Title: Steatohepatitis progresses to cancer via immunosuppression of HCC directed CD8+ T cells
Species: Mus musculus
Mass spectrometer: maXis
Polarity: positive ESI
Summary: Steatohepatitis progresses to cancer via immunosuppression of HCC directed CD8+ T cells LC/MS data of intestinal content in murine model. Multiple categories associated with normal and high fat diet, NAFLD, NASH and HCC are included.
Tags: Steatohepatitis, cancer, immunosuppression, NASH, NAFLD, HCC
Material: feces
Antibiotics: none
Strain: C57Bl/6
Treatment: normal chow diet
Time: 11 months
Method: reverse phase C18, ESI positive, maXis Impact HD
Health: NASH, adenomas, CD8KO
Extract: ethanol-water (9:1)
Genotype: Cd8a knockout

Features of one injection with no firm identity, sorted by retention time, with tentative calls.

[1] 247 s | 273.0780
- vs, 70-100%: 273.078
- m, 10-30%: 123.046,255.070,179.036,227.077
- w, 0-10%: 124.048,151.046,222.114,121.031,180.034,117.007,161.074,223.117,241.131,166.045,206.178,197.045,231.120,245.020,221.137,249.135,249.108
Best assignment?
Likely formula C15H12O5 ([M+H]+, ion C15H13O5+).

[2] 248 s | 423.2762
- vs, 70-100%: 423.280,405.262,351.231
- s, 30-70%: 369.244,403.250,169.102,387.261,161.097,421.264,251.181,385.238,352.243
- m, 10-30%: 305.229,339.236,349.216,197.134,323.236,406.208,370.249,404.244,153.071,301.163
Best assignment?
Likely formula C24H38O6 ([M+H]+, ion C24H39O6+).

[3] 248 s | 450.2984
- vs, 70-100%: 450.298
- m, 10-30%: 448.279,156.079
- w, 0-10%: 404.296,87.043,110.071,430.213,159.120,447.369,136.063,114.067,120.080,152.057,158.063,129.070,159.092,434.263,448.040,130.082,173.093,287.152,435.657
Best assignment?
Tentative composition C24H40N3O5+. Estimated probability 0.57.
Peaks:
- 110.071 = C5H8N3+
- 114.067 = C4H8N3O+
- 129.070 = C10H9+
- 152.057 = C4H10NO5+
- 159.092 = C10H11N2+
- 173.093 = C7H13N2O3+
- 404.296 = C23H38N3O3+ (loss of CH2O2)
- 450.298 = precursor

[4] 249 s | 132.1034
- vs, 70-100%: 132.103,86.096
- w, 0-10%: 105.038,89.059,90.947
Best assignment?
Tentative composition C6H14NO2+. A better scan would help confirm this. Estimated probability 0.63.
Chance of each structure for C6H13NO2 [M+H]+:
- Isoleucine, CCC(C)C(N)C(=O)O: 0.16
- Leucine, CC(C)CC(N)C(=O)O: 0.03
- other: 0.81
Peaks:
- 86.096 = C5H12N+ (loss of CH2O2)
- 132.103 = precursor

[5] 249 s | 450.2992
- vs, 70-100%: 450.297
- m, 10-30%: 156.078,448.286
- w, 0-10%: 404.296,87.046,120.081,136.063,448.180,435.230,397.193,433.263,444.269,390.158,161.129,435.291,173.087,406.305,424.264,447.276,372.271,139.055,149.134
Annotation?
Precursor loses CH2O2 to 404.296. Fragments with one fitting formula: 149.134 C11H17+. Candidate ion formulas, none certain: C24H40N3O5+, score 0.26. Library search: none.

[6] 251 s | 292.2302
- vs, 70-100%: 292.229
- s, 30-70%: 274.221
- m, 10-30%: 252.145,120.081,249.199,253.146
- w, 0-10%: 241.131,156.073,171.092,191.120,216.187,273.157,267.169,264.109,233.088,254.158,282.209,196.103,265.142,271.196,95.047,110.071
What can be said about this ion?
Ion formula C18H30NO2+; adduct and structure open. A better scan would help confirm this.

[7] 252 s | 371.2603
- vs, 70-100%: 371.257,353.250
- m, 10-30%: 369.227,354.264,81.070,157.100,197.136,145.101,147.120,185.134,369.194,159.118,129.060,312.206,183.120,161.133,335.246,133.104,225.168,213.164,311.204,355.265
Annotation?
Tentative composition C24H35O3+.

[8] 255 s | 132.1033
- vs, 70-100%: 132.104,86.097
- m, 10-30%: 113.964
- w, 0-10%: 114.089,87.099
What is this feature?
[M+H]+ of C6H13NO2; a weak lead is Leucine, CC(C)CC(N)C(=O)O or something close to it. Likely class: Carboxylic acids and derivatives. Estimated probability 0.61.
Chance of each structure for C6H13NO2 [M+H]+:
- Leucine, CC(C)CC(N)C(=O)O: 0.61
- Isoleucine, CCC(C)C(N)C(=O)O: 0.07
- other: 0.32
Peaks:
- 86.097 = C5H12N+ (loss of CH2O2)
- 132.104 = precursor

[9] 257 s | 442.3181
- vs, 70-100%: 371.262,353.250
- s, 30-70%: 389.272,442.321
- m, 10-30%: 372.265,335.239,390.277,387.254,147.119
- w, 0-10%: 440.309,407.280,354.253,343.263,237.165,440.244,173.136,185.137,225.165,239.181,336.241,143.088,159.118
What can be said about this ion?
[M+NH4]+ of C24H40O6; best candidate, uncertain: CC(CCC(=O)O)C1CCC2C3C(O)C(O)C4CC(O)CCC4(C)C3CC(O)C12C. Likely class: Steroids and steroid derivatives. Estimated probability 0.63.
Chance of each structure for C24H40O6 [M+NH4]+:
- CC(CCC(=O)O)C1CCC2C3C(O)C(O)C4CC(O)CCC4(C)C3CC(O)C12C: 0.63
- CC(CCC(=O)O)C1CCC2C3C(O)CC4(O)CC(O)CCC4(C)C3CC(O)C12C: 0.04
- 2b-Hydroxycholate, CC(CCC(=O)O)C1CCC2C3C(O)CC4CC(O)C(O)CC4(C)C3CC(O)C12C: 0.03
- other: 0.30
Peaks:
- 147.119 = C11H15+
- 159.118 = C12H15+
- 225.165 = C17H21+
- 237.165 = C18H21+
- 239.181 = C18H23+
- 343.263 = C23H35O2+ (loss of CH9NO4)
- 353.250 = C24H33O2+ (loss of H11NO4)
- 371.262 = C24H35O3+ (loss of H9NO3)
- 389.272 = C24H37O4+ (loss of 2 H2O + NH3)
- 407.280 = C24H39O5+ (loss of H2O + NH3)
- 442.321 = precursor

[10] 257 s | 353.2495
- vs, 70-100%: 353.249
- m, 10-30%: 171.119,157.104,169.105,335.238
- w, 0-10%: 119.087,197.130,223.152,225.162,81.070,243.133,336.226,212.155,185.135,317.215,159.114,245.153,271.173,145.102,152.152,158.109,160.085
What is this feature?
Tentative composition C24H33O2+.

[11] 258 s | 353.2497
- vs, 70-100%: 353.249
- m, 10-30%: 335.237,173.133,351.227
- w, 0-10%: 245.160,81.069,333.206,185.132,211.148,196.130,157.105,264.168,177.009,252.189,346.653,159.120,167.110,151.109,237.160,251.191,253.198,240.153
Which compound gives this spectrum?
Tentative composition C24H33O2+.

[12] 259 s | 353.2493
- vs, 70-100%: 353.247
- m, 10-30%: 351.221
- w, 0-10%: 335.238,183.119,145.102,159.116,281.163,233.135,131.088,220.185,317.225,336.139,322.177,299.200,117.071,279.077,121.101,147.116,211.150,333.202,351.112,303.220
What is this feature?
Tentative composition C24H33O2+.

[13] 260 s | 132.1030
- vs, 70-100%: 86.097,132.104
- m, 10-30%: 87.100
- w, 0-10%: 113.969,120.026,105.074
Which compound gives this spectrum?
[M+H]+ of C6H13NO2; a weak lead is Leucine, CC(C)CC(N)C(=O)O or something close to it. Likely class: Carboxylic acids and derivatives. Estimated probability 0.61.
Chance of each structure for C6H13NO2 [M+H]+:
- Leucine, CC(C)CC(N)C(=O)O: 0.61
- Isoleucine, CCC(C)C(N)C(=O)O: 0.07
- other: 0.32
Peaks:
- 86.097 = C5H12N+ (loss of CH2O2)
- 132.104 = precursor

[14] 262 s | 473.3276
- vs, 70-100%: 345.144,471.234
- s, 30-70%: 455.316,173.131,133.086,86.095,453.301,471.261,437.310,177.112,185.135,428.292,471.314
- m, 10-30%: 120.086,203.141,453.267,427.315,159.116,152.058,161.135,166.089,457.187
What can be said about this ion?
Precursor loses H2O to 455.316, 2 H2O to 437.310. No confident formula. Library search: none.

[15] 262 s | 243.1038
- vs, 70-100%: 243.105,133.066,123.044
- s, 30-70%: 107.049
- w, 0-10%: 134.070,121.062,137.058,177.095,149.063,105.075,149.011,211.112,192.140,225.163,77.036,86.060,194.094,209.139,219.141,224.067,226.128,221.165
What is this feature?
Likely formula C15H14O3 ([M+H]+, ion C15H15O3+). A better scan would help confirm this. Estimated probability 0.75.
Chance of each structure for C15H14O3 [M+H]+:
- Equol, Oc1ccc(C2COc3cc(O)ccc3C2)cc1: 0.22
- 3-(3-hydroxyphenyl)-3,4-dihydro-2H-1-benzopyran-7-ol, Oc1cccc(C2COc3cc(O)ccc3C2)c1: 0.11
- 4-(4-hydroxyphenyl)-3,4-dihydro-2H-chromen-7-ol, Oc1ccc(C2CCOc3cc(O)ccc32)cc1: 0.04
- other: 0.63
Peaks:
- 107.049 = C7H7O+ (loss of C8H8O2)
- 123.044 = C7H7O2+ (loss of C8H8O)
- 133.066 = C9H9O+ (loss of C6H6O2)
- 243.105 = precursor

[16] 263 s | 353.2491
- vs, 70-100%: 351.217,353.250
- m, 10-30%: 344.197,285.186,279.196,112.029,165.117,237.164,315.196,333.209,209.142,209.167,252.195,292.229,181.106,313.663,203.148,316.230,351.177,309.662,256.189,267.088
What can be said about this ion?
Tentative composition C24H33O2+. A better scan would help confirm this. Some main peaks are unassigned, so the spectrum may be mixed.

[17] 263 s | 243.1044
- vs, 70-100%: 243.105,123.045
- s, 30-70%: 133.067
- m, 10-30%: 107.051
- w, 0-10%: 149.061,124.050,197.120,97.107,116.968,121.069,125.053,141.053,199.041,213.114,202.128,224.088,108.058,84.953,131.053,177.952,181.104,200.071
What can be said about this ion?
Likely formula C15H14O3 ([M+H]+, ion C15H15O3+). A better scan would help confirm this. Estimated probability 0.72.
Chance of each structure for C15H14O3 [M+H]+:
- Equol, Oc1ccc(C2COc3cc(O)ccc3C2)cc1: 0.22
- 3-(3-hydroxyphenyl)-3,4-dihydro-2H-1-benzopyran-7-ol, Oc1cccc(C2COc3cc(O)ccc3C2)c1: 0.11
- 4-(4-hydroxyphenyl)-3,4-dihydro-2H-chromen-7-ol, Oc1ccc(C2CCOc3cc(O)ccc32)cc1: 0.04
- other: 0.63
Peaks:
- 123.045 = C7H7O2+ (loss of C8H8O)
- 133.067 = C9H9O+ (loss of C6H6O2)
- 149.061 = C9H9O2+ (loss of C6H6O)
- 199.041 = C12H7O3+ (loss of C3H8)
- 243.105 = precursor

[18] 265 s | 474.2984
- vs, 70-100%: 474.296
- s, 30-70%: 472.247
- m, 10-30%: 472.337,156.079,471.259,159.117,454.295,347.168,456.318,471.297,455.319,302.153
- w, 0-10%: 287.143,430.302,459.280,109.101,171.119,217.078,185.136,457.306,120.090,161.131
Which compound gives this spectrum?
Precursor loses HF to 454.295. Fragments with one fitting formula: 171.119 C13H15+, 159.117 C12H15+. No confident formula. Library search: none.

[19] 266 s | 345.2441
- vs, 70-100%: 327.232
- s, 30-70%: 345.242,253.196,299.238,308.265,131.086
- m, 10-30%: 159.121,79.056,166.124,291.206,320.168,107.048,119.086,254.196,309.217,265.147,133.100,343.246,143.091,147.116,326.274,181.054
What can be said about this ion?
Precursor loses CH2O2 to 299.238. Fragments with one fitting formula: 131.086 C10H11+, 119.086 C9H11+, 79.056 C6H7+. No confident formula. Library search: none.

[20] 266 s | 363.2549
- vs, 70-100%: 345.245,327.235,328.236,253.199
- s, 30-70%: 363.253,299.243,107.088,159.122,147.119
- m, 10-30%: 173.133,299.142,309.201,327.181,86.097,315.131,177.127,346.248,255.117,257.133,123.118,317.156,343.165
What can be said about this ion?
Precursor loses H2O to 345.245, 2 H2O to 327.235. Fragments with one fitting formula: 173.133 C13H17+, 123.118 C9H15+, 86.097 C5H12N+. No confident formula. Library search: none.

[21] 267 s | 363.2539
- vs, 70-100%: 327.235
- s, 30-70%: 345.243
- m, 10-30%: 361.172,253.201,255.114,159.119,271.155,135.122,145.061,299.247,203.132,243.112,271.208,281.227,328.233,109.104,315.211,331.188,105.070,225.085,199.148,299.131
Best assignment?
Ion formula C22H35O4+; adduct and structure open.

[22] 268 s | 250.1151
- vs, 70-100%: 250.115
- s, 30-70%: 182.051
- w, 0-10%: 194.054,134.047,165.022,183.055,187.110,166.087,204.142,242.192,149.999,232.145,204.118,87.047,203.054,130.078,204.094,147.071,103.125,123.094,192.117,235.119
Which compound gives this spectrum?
Tentative composition C11H16N5S+. A better scan would help confirm this. Estimated probability 0.72.
Chance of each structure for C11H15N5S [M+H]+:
- N-(3-methylbut-2-enyl)-2-methylsulfanyl-7H-purin-6-amine, CSc1nc(NCC=C(C)C)c2[nH]cnc2n1: 0.37
- other: 0.63
Peaks:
- 134.047 = C5H4N5+ (loss of C6H12S)
- 182.051 = C6H8N5S+ (loss of C5H8)
- 250.115 = precursor
